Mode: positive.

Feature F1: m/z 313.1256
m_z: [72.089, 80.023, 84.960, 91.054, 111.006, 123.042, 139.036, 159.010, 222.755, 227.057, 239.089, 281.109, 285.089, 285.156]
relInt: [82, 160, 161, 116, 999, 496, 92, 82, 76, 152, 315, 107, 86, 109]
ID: Assigned ions: 239.089 C10H16NaO5+, 139.036 C5H8NaO3+, 123.042 C5H8NaO2+, 111.006 C3H4NaO3+, 91.054 C7H7+. C13H22NaO7+; most likely C13H22O7 as [M+Na]+. No structure assigned. It comes off at 11.9 min.

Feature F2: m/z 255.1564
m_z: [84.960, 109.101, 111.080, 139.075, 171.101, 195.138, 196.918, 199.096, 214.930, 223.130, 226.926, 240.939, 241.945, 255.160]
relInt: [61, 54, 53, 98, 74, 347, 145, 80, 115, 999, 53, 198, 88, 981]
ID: Neutral losses: CH4O to 223.130. No confident formula. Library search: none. It comes off at 11.9 min.

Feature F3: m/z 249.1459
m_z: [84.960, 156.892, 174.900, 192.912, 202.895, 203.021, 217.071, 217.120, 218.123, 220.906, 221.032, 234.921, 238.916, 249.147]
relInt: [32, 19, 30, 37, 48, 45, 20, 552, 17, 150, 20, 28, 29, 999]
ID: Neutral losses: CH4O to 217.120. Tentative composition C13H22NaO3+. This ion alone may not settle the call. It comes off at 12.0 min.

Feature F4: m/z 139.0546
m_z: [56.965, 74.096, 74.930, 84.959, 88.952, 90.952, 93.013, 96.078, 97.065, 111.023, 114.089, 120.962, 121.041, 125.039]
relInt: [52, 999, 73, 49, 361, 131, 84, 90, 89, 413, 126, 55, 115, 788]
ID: Neutral losses: C2H4 to 111.023. No confident formula. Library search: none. It comes off at 12.0 min.

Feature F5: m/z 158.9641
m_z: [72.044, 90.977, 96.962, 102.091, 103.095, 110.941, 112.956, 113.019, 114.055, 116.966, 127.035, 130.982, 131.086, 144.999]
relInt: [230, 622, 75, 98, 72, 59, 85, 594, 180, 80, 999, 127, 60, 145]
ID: No confident formula. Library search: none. It comes off at 11.9 min.

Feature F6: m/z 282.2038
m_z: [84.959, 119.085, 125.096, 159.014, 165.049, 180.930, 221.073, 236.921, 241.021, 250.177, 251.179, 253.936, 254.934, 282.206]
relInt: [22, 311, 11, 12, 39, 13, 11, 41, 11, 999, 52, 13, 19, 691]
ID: Neutral losses: CH4O to 250.177. No confident formula. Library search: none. It comes off at 11.9 min.

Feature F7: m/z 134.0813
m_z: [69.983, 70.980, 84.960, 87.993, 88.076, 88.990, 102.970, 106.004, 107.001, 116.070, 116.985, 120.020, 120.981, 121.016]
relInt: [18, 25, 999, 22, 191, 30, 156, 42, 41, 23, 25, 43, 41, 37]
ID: Neutral losses: CH2O2 to 88.076. Tentative composition C5H12NO3+. This ion alone may not settle the call. Much of the strong signal is not assigned to this ion. It comes off at 11.9 min.

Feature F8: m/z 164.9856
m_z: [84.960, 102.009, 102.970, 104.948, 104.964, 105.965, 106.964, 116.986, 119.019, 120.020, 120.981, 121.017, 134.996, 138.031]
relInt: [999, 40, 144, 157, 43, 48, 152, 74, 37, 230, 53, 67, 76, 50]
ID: Likely inorganic or metal-containing ion. It comes off at 11.9 min.

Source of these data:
Species: Mus musculus
Mass spectrometer: Q Exactive HF
Study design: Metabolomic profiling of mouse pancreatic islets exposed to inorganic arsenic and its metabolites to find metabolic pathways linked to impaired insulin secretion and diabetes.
Material: pancreatic islets
Title: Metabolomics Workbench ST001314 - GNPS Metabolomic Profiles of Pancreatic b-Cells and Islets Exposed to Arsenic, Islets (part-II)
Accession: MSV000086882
